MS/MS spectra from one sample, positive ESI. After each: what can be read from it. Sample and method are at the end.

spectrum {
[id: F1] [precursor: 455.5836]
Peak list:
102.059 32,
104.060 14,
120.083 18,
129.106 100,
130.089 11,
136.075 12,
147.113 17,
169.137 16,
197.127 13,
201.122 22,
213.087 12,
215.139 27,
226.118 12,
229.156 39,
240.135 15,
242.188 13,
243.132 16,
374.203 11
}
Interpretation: Low-mass fragments fit 147.113 C6H15N2O2+. Elutes at 199 s.

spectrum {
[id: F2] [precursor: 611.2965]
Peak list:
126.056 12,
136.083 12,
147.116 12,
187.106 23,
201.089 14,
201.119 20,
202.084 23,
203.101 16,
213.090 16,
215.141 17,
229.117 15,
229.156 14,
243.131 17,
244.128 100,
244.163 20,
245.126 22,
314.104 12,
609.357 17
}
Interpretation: Low-mass fragments fit 126.056 C6H8NO2+. Elutes at 201 s.

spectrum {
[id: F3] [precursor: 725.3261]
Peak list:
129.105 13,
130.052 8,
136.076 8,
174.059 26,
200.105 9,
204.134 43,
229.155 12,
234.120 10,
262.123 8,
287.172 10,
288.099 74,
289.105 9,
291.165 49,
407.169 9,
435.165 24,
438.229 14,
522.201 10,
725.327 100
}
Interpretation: Low-mass fragments fit 136.076 C8H10NO+. Elutes at 201 s.

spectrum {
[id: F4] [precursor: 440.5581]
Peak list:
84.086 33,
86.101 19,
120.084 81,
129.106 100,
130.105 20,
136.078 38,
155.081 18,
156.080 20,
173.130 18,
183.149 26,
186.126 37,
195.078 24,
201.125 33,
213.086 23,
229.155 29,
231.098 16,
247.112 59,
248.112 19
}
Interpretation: Unassigned. Elutes at 202 s.

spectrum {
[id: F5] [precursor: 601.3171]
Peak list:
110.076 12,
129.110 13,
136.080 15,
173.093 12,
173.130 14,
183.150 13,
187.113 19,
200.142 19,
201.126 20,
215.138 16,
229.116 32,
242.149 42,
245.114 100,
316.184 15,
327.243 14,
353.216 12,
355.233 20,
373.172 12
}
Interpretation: Low-mass fragments fit 173.093 C7H13N2O3+. Elutes at 206 s.

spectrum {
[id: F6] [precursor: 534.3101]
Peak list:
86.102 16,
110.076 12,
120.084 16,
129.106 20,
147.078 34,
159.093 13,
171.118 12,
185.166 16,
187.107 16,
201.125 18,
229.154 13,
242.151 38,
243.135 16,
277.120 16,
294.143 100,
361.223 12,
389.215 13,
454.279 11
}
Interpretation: Low-mass fragments fit 171.118 C13H15+. Elutes at 207 s.

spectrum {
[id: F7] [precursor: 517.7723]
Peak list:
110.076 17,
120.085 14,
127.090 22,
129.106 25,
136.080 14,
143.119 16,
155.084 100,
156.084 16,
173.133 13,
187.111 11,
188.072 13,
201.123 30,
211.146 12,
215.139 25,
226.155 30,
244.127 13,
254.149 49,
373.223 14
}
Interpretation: Low-mass fragments fit 173.133 C13H17+, 143.119 C7H15N2O+. Elutes at 208 s.

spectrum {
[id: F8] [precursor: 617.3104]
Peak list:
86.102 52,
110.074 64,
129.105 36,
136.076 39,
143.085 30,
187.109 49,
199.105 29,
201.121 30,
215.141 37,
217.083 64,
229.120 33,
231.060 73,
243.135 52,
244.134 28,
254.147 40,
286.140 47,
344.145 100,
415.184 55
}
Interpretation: No annotation. Elutes at 208 s.

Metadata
Sample origin: Mus musculus
MS platform: maXis 4G
Sample: extract: methanol-water (7:3); material: duodenum; treatment: taurocholic acid gavage
Dataset: Bile acids gavage experiment
Accession: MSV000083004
